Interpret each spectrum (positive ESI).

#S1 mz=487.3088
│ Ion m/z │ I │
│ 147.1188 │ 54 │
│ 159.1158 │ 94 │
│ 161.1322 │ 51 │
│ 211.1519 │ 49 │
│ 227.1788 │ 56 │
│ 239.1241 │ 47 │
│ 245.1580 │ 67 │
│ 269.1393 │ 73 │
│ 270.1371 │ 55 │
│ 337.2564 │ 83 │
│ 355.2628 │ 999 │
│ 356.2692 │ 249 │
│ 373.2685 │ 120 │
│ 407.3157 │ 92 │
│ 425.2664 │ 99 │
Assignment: By mass alone: 161.1322 C12H17+, 159.1158 C12H15+. Eluted at 0.4 min.

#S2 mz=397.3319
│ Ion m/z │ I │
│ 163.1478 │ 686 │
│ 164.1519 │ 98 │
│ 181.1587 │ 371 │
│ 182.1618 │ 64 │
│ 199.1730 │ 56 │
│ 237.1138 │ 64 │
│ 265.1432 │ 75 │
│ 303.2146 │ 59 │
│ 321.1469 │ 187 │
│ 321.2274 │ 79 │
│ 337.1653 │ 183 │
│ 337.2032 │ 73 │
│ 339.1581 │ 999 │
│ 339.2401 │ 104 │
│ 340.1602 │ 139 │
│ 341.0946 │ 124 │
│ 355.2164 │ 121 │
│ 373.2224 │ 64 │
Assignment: Ion formula C24H45O4+; adduct and structure open. Some main peaks are unassigned, so the spectrum may be mixed. Eluted at 2.0 min.

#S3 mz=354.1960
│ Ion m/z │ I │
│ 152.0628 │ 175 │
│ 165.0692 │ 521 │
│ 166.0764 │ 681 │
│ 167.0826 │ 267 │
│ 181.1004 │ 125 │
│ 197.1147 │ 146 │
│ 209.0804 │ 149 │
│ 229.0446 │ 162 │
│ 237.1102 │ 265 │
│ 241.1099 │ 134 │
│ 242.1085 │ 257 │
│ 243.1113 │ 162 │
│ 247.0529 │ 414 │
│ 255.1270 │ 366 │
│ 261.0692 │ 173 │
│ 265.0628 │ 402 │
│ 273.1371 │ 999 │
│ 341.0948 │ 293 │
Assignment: Tentative composition C17H30NaO6+. What was isolated is the M+1 isotope of that ion. Eluted at 2.5 min.

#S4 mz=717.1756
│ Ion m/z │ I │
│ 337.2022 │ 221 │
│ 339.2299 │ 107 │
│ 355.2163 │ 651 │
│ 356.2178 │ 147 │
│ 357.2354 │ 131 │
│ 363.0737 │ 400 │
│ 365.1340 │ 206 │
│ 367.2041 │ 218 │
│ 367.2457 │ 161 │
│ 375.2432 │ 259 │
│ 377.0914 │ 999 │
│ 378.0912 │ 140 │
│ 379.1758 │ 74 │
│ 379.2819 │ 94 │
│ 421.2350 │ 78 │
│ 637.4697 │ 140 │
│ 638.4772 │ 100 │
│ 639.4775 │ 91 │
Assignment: Tentative formulas, best first: C30H34N2NaO17+ (score 0.32, explains 85%). Eluted at 2.7 min.

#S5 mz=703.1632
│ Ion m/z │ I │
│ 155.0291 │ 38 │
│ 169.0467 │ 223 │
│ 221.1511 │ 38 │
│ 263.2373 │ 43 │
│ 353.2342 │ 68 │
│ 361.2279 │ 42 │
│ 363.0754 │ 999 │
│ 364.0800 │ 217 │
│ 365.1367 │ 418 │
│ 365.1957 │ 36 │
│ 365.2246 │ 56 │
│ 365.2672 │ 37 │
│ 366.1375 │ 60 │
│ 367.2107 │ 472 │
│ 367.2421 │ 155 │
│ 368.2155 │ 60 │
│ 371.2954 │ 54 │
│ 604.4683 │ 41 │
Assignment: Tentative composition C34H32NaO15+. Confidence 0.58. Eluted at 2.8 min.
Fragment ions: m/z 365.2246 C28H29+; m/z 365.1367 C22H21O5+; m/z 169.0467 C6H10NaO4+

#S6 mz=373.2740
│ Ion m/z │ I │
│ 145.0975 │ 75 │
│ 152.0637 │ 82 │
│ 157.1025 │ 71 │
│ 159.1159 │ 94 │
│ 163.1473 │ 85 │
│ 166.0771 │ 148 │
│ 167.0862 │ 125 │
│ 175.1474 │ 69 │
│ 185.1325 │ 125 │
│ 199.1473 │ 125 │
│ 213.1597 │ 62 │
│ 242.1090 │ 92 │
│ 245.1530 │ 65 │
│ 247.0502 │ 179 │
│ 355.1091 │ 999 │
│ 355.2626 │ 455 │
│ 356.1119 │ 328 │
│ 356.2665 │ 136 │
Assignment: Likely formula C24H36O3 ([M+H]+, ion C24H37O3+). Some main peaks are unassigned, so the spectrum may be mixed. Eluted at 3.2 min.

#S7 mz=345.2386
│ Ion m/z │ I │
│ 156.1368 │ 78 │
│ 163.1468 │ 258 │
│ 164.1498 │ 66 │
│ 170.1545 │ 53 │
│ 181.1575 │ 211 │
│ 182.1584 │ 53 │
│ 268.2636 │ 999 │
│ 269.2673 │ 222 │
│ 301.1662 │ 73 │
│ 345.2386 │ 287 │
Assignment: Tentative composition C20H34NaO3+. Another ion of the same compound would help confirm this. Some main peaks are unassigned, so the spectrum may be mixed. Eluted at 3.4 min.

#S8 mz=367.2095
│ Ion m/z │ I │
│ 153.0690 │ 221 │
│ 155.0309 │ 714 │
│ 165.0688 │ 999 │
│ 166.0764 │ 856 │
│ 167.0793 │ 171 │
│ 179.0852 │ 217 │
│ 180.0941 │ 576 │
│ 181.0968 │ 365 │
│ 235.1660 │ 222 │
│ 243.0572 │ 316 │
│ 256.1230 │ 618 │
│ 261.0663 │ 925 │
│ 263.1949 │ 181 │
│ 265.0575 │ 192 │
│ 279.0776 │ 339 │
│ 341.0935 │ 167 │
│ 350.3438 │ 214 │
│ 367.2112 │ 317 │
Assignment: Tentative composition C18H32NaO6+. This scan alone may not settle the call. Eluted at 3.5 min.

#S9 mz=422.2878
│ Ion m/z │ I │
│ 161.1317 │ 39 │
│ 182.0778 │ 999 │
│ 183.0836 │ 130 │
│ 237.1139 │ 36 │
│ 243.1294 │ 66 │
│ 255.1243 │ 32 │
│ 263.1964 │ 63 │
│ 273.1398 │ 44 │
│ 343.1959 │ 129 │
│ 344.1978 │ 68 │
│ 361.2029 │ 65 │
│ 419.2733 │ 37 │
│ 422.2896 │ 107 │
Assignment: Tentative composition C22H41NNaO5+. Confidence 0.68. Eluted at 4.0 min.
Fragment ions: m/z 422.2896 C22H41NNaO5+ precursor; m/z 263.1964 C15H28NaO2+; m/z 182.0778 C7H13NNaO3+

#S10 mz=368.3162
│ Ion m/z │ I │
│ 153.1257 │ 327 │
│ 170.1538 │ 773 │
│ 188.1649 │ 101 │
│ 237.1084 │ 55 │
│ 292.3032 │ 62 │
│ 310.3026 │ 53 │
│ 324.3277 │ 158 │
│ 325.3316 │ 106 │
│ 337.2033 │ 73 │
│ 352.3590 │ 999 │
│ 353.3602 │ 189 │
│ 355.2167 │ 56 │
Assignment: Tentative composition C22H42NO3+. Another ion of the same compound would help confirm this. Some main peaks are unassigned, so the spectrum may be mixed. Eluted at 4.4 min.

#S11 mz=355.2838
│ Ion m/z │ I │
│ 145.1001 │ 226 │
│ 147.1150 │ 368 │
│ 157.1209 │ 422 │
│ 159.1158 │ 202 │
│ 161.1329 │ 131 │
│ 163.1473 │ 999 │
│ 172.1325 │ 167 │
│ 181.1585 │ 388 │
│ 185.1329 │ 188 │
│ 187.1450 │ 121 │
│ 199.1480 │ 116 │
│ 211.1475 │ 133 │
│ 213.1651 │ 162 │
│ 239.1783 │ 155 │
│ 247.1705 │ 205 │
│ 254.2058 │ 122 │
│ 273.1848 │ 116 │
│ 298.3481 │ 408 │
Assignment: Likely 3-[(Z)-dodec-5-enoyl]oxynonanoic acid, CCCCCCC=CCCCC(=O)OC(CCCCCC)CC(=O)O or a close isomer (C21H38O4, [M+H]+). Likely class: Fatty Acyls. Confidence 0.71. Eluted at 4.4 min.
Ranked candidates for C21H38O4 [M+H]+: 71% 3-[(Z)-dodec-5-enoyl]oxynonanoic acid, CCCCCCC=CCCCC(=O)OC(CCCCCC)CC(=O)O; 29% other
Fragment ions: m/z 239.1783 C18H23+; m/z 181.1585 C12H21O+; m/z 163.1473 C12H19+; m/z 161.1329 C12H17+; m/z 159.1158 C12H15+; m/z 157.1209 C9H17O2+; m/z 145.1001 C11H13+

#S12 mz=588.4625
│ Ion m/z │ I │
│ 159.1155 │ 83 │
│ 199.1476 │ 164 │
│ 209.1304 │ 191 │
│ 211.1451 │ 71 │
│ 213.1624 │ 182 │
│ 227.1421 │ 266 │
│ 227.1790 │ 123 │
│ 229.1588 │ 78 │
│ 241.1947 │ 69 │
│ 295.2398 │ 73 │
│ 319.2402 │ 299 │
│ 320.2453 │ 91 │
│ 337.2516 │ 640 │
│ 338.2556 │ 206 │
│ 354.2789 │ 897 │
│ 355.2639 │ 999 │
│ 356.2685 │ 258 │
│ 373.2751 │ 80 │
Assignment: Ion formula C36H62NO5+; adduct and structure open. Eluted at 4.5 min.

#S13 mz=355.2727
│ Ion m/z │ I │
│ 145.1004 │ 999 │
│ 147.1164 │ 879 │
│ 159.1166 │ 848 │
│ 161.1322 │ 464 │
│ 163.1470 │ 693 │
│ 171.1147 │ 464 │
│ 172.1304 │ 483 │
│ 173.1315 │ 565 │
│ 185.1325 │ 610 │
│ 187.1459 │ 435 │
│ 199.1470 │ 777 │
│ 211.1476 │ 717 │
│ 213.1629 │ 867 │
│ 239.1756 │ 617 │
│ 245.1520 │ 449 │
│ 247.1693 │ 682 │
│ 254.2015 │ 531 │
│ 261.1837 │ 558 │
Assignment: By mass alone: 173.1315 C13H17+, 163.1470 C12H19+, 161.1322 C12H17+, 159.1166 C12H15+, 147.1164 C11H15+, 145.1004 C11H13+. Eluted at 4.5 min.

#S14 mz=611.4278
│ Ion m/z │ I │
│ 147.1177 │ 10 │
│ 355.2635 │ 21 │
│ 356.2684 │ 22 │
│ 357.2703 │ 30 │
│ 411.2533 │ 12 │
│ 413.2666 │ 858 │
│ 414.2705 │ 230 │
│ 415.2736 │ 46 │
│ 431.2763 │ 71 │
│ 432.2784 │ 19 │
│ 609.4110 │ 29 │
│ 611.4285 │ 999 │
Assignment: [M+Na]+ of C36H60O6; a weak lead is C=CCCCCCCCCCC(=O)OC1CCC2(C)C(C1)CC(O)C1C2CC(O)C2(C)C(C(C)CCC(=O)O)CCC12 or something close to it. Confidence 0.53. Eluted at 4.5 min.
Ranked candidates for C36H60O6 [M+Na]+: 53% C=CCCCCCCCCCC(=O)OC1CCC2(C)C(C1)CC(O)C1C2CC(O)C2(C)C(C(C)CCC(=O)O)CCC12; 7% CCC(C)(C)C(=O)OC1CCC2(C)C(C1)CC(O)C1C2CC(O)C2(C)C(C(C)CCC(=O)OC(C)(C)C3CC3)CCC12; 40% other
Fragment ions: m/z 611.4285 C36H60NaO6+ precursor; m/z 413.2666 C26H37O4+

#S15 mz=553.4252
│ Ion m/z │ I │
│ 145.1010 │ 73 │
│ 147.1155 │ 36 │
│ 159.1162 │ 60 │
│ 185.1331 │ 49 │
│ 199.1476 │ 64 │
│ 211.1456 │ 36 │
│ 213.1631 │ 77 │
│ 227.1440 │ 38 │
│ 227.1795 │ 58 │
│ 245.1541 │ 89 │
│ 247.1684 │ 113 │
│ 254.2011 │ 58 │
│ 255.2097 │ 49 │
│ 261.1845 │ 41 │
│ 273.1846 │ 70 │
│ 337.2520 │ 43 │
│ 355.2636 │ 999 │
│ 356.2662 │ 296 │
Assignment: Tentative composition C36H57O4+. Eluted at 4.5 min.

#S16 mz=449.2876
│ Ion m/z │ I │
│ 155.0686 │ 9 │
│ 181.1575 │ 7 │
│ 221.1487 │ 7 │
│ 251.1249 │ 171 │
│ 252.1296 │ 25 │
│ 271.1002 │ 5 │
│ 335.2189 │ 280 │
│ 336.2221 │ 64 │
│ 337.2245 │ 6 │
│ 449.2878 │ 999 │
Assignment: Tentative composition C24H42NaO6+. Confidence 0.70. Eluted at 4.5 min.
Fragment ions: m/z 449.2878 C24H42NaO6+ precursor; m/z 335.2189 C18H32NaO4+; m/z 251.1249 C12H20NaO4+

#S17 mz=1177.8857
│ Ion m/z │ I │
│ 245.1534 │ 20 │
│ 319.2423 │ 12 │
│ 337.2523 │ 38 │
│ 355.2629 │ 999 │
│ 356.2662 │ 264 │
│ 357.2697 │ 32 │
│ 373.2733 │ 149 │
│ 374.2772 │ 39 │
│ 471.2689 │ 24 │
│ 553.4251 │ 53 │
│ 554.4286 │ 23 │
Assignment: [2M+H]+ of C36H60O6; a weak lead is C=CCCCCCCCCCC(=O)OC1CCC2(C)C(C1)CC(O)C1C2CC(O)C2(C)C(C(C)CCC(=O)O)CCC12 or something close to it. Likely class: Steroids and steroid derivatives. Another ion of the same compound would help confirm this. Confidence 0.67. Eluted at 4.6 min.
Fragment ions: m/z 373.2733 C24H37O3+; m/z 355.2629 C24H35O2+

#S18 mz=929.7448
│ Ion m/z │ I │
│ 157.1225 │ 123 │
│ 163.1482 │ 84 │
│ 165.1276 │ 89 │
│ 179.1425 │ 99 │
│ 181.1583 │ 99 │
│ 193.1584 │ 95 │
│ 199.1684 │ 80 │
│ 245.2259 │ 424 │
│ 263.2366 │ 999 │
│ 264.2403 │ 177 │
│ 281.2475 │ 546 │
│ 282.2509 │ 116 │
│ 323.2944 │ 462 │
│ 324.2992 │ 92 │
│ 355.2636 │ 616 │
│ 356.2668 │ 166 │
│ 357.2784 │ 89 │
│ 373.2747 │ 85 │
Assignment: By mass alone: 163.1482 C12H19+. Eluted at 4.7 min.

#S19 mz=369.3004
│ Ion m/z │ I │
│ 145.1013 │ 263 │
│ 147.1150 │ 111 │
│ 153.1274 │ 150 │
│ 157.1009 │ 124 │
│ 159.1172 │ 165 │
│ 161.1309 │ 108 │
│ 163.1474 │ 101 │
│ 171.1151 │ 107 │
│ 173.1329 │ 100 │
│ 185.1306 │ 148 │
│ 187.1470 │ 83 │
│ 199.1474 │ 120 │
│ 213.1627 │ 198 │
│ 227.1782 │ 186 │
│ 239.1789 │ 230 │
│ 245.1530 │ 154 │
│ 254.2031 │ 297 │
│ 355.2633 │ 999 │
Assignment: Tentative composition C22H41O4+. Some main peaks are unassigned, so the spectrum may be mixed. Eluted at 4.9 min.

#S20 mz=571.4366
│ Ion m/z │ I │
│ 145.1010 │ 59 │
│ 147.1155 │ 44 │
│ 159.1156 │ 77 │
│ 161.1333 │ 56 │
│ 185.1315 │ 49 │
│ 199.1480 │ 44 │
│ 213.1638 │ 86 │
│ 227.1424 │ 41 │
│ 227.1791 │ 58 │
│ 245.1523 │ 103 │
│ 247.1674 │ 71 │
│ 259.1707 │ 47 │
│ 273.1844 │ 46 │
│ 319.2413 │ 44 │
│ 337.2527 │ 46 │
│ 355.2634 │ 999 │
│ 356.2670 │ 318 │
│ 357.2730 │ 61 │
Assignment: Tentative composition C36H59O5+. Confidence 0.83. Eluted at 4.9 min.
Ranked candidates for C36H60O6 [M+H-H2O]+: 30% C=CCCCCCCCCCC(=O)OC1CCC2(C)C(C1)CC(O)C1C2CC(O)C2(C)C(C(C)CCC(=O)O)CCC12; 70% other
Fragment ions: m/z 355.2634 C24H35O2+; m/z 337.2527 C24H33O+; m/z 273.1844 C18H25O2+; m/z 247.1674 C16H23O2+; m/z 245.1523 C16H21O2+; m/z 227.1791 C17H23+; m/z 227.1424 C16H19O+; m/z 213.1638 C16H21+; m/z 199.1480 C15H19+; m/z 185.1315 C14H17+; m/z 159.1156 C12H15+; m/z 147.1155 C11H15+; m/z 145.1010 C11H13+

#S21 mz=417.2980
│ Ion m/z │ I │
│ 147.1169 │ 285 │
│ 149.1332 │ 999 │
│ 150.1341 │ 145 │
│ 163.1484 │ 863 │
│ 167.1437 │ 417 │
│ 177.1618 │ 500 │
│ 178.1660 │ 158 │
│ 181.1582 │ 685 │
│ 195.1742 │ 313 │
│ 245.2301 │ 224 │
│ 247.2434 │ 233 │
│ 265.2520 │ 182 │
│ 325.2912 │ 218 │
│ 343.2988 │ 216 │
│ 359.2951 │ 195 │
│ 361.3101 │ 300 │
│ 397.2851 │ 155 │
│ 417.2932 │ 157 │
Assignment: By mass alone: 147.1169 C11H15+. Eluted at 5.0 min.

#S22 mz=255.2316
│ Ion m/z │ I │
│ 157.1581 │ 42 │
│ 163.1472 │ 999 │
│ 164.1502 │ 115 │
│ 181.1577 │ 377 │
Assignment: Likely formula C16H30O2 ([M+H]+, ion C16H31O2+). Some main peaks are unassigned, so the spectrum may be mixed. Eluted at 5.0 min.

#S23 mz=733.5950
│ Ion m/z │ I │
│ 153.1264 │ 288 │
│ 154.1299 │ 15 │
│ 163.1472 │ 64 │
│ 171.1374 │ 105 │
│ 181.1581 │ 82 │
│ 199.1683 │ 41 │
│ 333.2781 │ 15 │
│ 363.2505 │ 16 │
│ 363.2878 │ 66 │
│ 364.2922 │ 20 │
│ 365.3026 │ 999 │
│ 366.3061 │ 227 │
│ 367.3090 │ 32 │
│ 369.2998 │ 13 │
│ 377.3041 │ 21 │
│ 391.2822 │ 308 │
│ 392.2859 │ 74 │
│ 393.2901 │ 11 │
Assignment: Tentative formulas, best first: C40H81N2O9+ (score 0.18, explains 89%). By mass alone: 171.1374 C10H19O2+, 163.1472 C12H19+. Eluted at 5.0 min.

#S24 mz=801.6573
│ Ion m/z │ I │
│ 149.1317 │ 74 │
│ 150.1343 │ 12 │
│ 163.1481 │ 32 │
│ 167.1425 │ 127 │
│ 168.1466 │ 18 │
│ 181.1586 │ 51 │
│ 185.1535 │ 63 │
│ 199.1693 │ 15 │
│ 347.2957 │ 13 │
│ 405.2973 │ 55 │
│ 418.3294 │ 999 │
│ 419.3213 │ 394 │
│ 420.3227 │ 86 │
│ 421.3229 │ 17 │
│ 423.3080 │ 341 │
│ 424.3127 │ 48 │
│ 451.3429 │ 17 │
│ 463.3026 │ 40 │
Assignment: By mass alone: 167.1425 C11H19O+, 149.1317 C11H17+. Eluted at 5.2 min.

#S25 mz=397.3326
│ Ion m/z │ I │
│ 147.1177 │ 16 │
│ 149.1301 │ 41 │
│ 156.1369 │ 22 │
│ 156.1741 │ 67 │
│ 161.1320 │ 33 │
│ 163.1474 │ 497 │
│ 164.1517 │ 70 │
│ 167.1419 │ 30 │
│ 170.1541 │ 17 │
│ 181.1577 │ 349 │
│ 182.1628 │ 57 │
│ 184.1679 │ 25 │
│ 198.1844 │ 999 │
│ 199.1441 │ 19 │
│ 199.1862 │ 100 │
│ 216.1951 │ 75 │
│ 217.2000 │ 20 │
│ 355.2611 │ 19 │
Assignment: By mass alone: 163.1474 C12H19+, 156.1741 C10H22N+. Eluted at 5.2 min.

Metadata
Mass spectrometer: maXis
Preparation in this study: Chemically synthesized acyl ester mixtures; LC-MS/MS on Bruker maXis HD Q-ToF, Kinetex polar C18 column, water/acetonitrile with 0.1% formic acid gradient, positive mode.
Method: LC-MS/MS, maXis Q-ToF, positive mode
Run type: standard
Material: synthetic acyl ester mixture with fatty acid C12:1
Data set: Synthetic mixtures of acyl esters
